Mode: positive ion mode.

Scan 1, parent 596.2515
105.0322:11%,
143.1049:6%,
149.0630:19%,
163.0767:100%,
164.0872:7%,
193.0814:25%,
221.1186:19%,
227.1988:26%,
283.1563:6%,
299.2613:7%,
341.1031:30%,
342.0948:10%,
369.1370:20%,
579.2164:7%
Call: Best ion formula, uncertain: C32H38NO10+. This scan alone may not settle the call. Eluted at 392 s.
Fragment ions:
  579.2164: C32H35O10+ loss of NH3
  341.1031: C19H17O6+
  283.1563: C15H23O5+
  227.1988: C14H27O2+
  221.1186: C13H17O3+
  163.0767: C10H11O2+
  105.0322: C7H5O+

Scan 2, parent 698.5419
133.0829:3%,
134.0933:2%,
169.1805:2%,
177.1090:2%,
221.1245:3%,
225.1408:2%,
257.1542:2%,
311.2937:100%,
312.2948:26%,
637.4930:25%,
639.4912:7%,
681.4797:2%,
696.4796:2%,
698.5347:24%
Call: [M+NH4]+ of C36H72O11; a weak lead is CCCCCCCCCCCCCCCCCC(=O)OCCOCCOCCOCCOCCOCCOCCOCCOCCO or something close to it. Class: Fatty Acyls. Eluted at 488 s.
Fragment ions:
  698.5347: precursor
  637.4930: C34H69O10+ loss of C2H7NO
  311.2937: C20H39O2+
Structure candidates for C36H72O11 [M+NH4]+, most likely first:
  CCCCCCCCCCCCCCCCCC(=O)OCCOCCOCCOCCOCCOCCOCCOCCOCCO (0.65)
  something else (0.35)

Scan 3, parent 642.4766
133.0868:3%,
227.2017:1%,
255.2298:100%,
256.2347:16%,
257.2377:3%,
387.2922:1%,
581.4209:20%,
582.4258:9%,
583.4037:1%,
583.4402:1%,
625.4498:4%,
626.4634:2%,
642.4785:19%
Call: [M+NH4]+ of C32H64O11; probably CCCCCCCCCCCCCC(=O)OCCOCCOCCOCCOCCOCCOCCOCCOCCO or a near isomer. Class: Fatty Acyls. Eluted at 417 s.
Fragment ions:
  642.4785: precursor
  625.4498: C32H65O11+ loss of NH3
  581.4209: C30H61O10+ loss of C2H7NO
  255.2298: C16H31O2+
Structure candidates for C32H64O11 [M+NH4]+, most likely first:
  CCCCCCCCCCCCCC(=O)OCCOCCOCCOCCOCCOCCOCCOCCOCCO (0.71)
  something else (0.29)

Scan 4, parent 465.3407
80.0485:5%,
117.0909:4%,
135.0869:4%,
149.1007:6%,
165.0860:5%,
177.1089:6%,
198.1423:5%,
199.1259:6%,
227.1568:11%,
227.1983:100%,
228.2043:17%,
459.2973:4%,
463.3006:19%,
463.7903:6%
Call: Best ion formula, uncertain: C24H49O8+. Another ion of the same compound would help confirm this. Eluted at 382 s.
Fragment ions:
  227.1983: C14H27O2+
  117.0909: C6H13O2+

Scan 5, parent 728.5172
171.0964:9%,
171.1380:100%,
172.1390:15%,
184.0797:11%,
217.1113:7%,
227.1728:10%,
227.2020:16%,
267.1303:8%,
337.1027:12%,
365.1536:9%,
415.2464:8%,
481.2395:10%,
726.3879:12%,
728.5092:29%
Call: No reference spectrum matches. No confident formula. Eluted at 430 s.

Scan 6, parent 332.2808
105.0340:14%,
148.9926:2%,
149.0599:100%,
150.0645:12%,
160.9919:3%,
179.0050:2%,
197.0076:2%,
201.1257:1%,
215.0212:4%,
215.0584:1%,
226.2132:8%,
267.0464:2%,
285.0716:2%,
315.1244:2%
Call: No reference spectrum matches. Candidate ion formulas, none certain: C18H38NO4+, score 0.09. Eluted at 324 s.

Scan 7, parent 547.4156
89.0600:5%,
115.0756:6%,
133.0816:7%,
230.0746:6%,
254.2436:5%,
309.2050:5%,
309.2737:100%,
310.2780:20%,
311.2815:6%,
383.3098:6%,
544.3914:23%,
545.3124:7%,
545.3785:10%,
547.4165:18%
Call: Ion formula C30H59O8+; adduct and structure open. This scan alone may not settle the call. Much of the strong signal is not assigned to this ion. Eluted at 465 s.

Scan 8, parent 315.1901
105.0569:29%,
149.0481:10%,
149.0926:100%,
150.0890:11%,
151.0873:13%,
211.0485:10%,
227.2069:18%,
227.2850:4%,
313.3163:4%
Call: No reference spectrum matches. Candidate ion formulas, none certain: C15H27N2O5+, score 0.22. Eluted at 479 s.

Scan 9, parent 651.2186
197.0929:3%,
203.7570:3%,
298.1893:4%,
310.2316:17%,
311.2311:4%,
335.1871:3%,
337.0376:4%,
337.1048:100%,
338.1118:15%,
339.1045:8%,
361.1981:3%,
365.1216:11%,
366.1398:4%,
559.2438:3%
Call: Ion formula C36H36NaO10+; adduct and structure open. This scan alone may not settle the call. Eluted at 319 s.

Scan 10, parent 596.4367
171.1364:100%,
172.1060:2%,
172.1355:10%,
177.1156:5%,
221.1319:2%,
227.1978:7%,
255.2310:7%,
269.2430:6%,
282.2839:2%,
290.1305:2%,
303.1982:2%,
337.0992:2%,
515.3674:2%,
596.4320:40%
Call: Best ion formula, uncertain: C30H62NO10+. Eluted at 437 s.
Fragment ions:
  596.4320: precursor
  255.2310: C16H31O2+
  171.1364: C10H19O2+
Structure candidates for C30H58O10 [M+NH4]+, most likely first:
  CCCCCCCC(=O)OCCOCCOCCOCCOCCOCCOCCOC(=O)CCCCCCC (0.09)
  CCCCCCCC(=O)OCCOCCOCCOCCOCCOCCOCCOC(=O)C(CC)CCCC (0.05)
  something else (0.86)

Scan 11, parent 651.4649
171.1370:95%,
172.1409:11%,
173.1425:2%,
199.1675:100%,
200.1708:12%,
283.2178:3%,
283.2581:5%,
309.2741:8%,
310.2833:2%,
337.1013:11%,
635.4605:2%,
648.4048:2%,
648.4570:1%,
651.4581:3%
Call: Best ion formula, uncertain: C34H67O11+. Eluted at 465 s.
Fragment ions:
  199.1675: C12H23O2+
  171.1370: C10H19O2+

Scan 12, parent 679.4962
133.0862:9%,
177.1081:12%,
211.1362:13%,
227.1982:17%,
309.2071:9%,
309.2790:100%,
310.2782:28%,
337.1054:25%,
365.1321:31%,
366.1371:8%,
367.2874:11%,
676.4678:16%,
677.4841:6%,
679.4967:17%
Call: Best ion formula, uncertain: C36H71O11+. Eluted at 461 s.
Fragment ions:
  679.4967: precursor
  367.2874: C22H39O4+
  309.2790: C20H37O2+
  309.2071: C18H29O4+
  227.1982: C14H27O2+
  133.0862: C6H13O3+
Structure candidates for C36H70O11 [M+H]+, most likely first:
  CCCCCCCCC=CCCCCCCCC(=O)OCCOCCOCCOCCOCCOCCOCCOCCOCCO (0.29)
  CCCCCCCCCCCC(=O)OCCOCCOCCOCCOCCOCCOCCOCCOC(=O)CCCCCCC (0.04)
  CCCCCCCCCCCC(=O)OCCOCCOCCOCCOCCOCCOCCOCCOC(=O)C(CC)CCCC (0.03)
  something else (0.64)

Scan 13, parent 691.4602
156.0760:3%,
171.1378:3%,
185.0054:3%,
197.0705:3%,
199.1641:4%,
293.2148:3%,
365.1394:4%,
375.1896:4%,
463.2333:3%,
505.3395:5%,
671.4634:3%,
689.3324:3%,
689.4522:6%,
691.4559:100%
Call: Ion formula C34H68NaO12+; adduct and structure open. Another ion of the same compound would help confirm this. Eluted at 417 s.

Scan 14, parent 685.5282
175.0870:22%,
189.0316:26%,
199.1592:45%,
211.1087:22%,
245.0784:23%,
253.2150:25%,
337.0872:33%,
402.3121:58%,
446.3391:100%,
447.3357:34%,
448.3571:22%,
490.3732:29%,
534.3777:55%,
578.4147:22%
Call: Best ion formula, uncertain: C36H74N2NaO8+. Another ion of the same compound would help confirm this. Eluted at 322 s.
Fragment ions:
  490.3732: C26H52NO7+
  447.3357: C24H47O7+
  175.0870: C10H11N2O+

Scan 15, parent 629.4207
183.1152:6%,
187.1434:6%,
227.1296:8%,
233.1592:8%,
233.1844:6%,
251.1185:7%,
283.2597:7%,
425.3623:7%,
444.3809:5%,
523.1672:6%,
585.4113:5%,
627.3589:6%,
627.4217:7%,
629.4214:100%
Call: Ion formula C32H62NaO10+; adduct and structure open. Another ion of the same compound would help confirm this. Eluted at 471 s.

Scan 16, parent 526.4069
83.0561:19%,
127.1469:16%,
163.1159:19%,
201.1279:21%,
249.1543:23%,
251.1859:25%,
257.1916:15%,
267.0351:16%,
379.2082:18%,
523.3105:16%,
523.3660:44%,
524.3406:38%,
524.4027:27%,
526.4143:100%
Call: Best ion formula, uncertain: C30H56NO6+. This scan alone may not settle the call. Eluted at 445 s.

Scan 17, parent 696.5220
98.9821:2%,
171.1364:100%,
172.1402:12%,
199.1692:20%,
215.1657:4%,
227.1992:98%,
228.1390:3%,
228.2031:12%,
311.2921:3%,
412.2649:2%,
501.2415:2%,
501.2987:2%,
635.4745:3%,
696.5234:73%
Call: [M+NH4]+ of C36H70O11; a weak lead is CCCCCCCCCCCC(=O)OCCOCCOCCOCCOCCOCCOCCOCCOC(=O)CCCCCCC or something close to it. Class: Fatty Acyls. Eluted at 494 s.
Fragment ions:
  696.5234: precursor
  227.1992: C14H27O2+
  215.1657: C12H23O3+
  199.1692: C12H23O2+
  171.1364: C10H19O2+
Structure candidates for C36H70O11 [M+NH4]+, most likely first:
  CCCCCCCCCCCC(=O)OCCOCCOCCOCCOCCOCCOCCOCCOC(=O)CCCCCCC (0.56)
  CCCCCCCCCCCC(=O)OCCOCCOCCOCCOCCOCCOCCOCCOC(=O)C(CC)CCCC (0.13)
  something else (0.31)

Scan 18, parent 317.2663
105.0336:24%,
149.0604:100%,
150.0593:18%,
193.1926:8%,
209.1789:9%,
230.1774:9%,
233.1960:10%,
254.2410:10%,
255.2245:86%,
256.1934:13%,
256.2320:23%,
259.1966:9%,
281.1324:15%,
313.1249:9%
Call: Best ion formula, uncertain: C18H37O4+. This scan alone may not settle the call. Much of the strong signal is not assigned to this ion. Eluted at 424 s.

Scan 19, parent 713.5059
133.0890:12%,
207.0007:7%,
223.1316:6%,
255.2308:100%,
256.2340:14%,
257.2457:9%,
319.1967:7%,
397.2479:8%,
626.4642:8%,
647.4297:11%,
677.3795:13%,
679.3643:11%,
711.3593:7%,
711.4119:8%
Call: [M+H]+ of C36H72O13; a weak lead is CCCCCCCCCCCCCC(=O)OCCOCCOCCOCCOCCOCCOCCOCCOCCOCCOCCO or something close to it. This scan alone may not settle the call. Eluted at 416 s.
Fragment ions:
  647.4297: C34H63O11+ loss of C2H10O2
  397.2479: C18H37O9+
  257.2457: C16H33O2+
  255.2308: C16H31O2+
  223.1316: C13H19O3+
  207.0007: C2H7O11+
Structure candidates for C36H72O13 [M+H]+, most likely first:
  CCCCCCCCCCCCCC(=O)OCCOCCOCCOCCOCCOCCOCCOCCOCCOCCOCCO (0.65)
  something else (0.35)

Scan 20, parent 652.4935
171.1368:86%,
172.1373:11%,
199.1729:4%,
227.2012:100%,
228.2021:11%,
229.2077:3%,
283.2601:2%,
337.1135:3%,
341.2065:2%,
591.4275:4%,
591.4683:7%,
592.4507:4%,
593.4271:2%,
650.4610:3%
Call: [M+NH4]+ of C34H66O10; a weak lead is CCCCCCCCCCCC(=O)OCCOCCOCCOCCOCCOCCOCCOC(=O)CCCCCCC or something close to it. Class: Fatty Acyls. Eluted at 499 s.
Fragment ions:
  227.2012: C14H27O2+
  171.1368: C10H19O2+
Structure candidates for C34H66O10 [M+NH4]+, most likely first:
  CCCCCCCCCCCC(=O)OCCOCCOCCOCCOCCOCCOCCOC(=O)CCCCCCC (0.65)
  something else (0.35)

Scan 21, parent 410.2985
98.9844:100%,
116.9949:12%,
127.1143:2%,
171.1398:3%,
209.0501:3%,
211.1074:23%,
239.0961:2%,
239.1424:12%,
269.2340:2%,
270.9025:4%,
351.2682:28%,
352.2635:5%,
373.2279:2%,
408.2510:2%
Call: Ion C20H45NO5P+, likely [M+NH4]+ of C20H41O5P; structure open. Class: Organic phosphoric acids and derivatives. Eluted at 424 s.
Fragment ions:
  352.2635: C17H39NO4P+ loss of C3H6O
  351.2682: C18H40O4P+ loss of C2H5NO
  239.1424: C10H24O4P+
  211.1074: C8H20O4P+
  98.9844: H4O4P+
Structure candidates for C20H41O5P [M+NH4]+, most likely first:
  CCCCCCCCCCOP(=O)(OCCCCCCCC)OC(C)=O (in silico) (0.14)
  something else (0.86)

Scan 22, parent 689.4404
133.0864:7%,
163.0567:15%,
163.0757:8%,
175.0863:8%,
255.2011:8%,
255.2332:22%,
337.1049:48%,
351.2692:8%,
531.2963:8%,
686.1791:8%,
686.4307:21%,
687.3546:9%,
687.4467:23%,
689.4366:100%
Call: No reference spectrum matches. No confident formula. Eluted at 445 s.

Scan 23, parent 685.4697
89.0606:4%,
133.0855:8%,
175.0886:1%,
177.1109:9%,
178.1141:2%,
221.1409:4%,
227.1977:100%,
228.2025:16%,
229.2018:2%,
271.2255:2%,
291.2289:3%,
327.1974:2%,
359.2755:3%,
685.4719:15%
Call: Ion formula C34H69O13+; adduct and structure open. Much of the strong signal is not assigned to this ion. Eluted at 378 s.

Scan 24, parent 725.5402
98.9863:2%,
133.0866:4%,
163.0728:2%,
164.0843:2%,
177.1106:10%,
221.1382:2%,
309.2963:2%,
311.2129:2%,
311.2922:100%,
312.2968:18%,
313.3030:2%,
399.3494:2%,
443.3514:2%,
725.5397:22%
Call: [M+H]+ of C38H76O12; a weak lead is CCCCCCCCCCCCCCCCCC(=O)OCCOCCOCCOCCOCCOCCOCCOCCOCCOCCO or something close to it. Eluted at 486 s.
Fragment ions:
  725.5397: precursor
  311.2922: C20H39O2+
  177.1106: C8H17O4+
Structure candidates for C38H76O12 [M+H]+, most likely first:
  CCCCCCCCCCCCCCCCCC(=O)OCCOCCOCCOCCOCCOCCOCCOCCOCCOCCO (0.56)
  something else (0.44)

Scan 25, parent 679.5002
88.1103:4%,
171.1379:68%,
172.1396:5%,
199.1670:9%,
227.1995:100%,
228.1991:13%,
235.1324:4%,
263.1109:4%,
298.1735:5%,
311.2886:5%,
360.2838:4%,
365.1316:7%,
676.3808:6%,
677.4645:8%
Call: [M+H]+ of C36H70O11; probably CCCCCCCCCCCC(=O)OCCOCCOCCOCCOCCOCCOCCOCCOC(=O)CCCCCCC or a near isomer. Eluted at 497 s.
Fragment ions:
  263.1109: C11H19O7+
  227.1995: C14H27O2+
  171.1379: C10H19O2+
Structure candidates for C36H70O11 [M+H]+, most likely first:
  CCCCCCCCCCCC(=O)OCCOCCOCCOCCOCCOCCOCCOCCOC(=O)CCCCCCC (0.71)
  something else (0.29)

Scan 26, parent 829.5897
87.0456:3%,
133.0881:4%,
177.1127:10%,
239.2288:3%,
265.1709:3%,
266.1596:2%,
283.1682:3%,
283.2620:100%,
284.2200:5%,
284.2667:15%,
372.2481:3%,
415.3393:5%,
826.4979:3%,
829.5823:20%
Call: Best ion formula, uncertain: C42H85O15+. Another ion of the same compound would help confirm this. Eluted at 448 s.
Fragment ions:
  829.5823: precursor
  283.2620: C18H35O2+
  177.1127: C8H17O4+

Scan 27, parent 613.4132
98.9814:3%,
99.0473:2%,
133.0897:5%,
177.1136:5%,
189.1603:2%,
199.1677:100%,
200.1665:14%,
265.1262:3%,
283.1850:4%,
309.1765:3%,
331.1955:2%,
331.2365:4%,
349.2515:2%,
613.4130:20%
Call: Tentatively CCCCCCCCCC(=O)OCCOCCOCCOCCOCCOCCOCCOCCOCCOCCO (C30H60O12, [M+H]+). Class: Fatty Acyls. This scan alone may not settle the call. Eluted at 340 s.
Fragment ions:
  613.4130: precursor
  199.1677: C12H23O2+
  177.1136: C8H17O4+
Structure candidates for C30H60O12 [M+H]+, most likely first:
  CCCCCCCCCC(=O)OCCOCCOCCOCCOCCOCCOCCOCCOCCOCCO (0.63)
  something else (0.37)

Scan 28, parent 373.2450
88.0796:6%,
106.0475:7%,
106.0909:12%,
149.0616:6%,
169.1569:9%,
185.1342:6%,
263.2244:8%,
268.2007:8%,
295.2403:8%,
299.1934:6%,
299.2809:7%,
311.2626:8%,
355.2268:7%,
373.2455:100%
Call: Ion formula C18H39NaO4P+; adduct and structure open. Another ion of the same compound would help confirm this. Eluted at 438 s.

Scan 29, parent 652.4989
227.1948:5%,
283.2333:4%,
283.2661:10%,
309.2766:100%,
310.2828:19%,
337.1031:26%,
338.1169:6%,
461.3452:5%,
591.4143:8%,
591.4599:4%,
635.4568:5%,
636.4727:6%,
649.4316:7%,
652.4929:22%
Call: [M+NH4]+ of C34H66O10; a weak lead is CCCCCCCCC=CCCCCCCCC(=O)OCCOCCOCCOCCOCCOCCOCCOCCO or something close to it. Class: Fatty Acyls. This scan alone may not settle the call. Eluted at 462 s.
Fragment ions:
  652.4929: precursor
  636.4727: C33H66NO10+ loss of CH4
  461.3452: C25H49O7+
  309.2766: C20H37O2+
  283.2661: C18H35O2+
Structure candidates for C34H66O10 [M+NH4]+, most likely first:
  CCCCCCCCC=CCCCCCCCC(=O)OCCOCCOCCOCCOCCOCCOCCOCCO (0.53)
  something else (0.47)

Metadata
Species: Homo sapiens
Mass spectrometer: maXis
Preparation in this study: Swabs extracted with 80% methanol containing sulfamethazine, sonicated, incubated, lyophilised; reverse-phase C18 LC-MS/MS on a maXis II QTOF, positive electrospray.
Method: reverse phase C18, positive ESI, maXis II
Extract: 80% methanol
Clinical group: deceased
Material: skin swab
Treatment: decomposition of donor body outdoors
Title: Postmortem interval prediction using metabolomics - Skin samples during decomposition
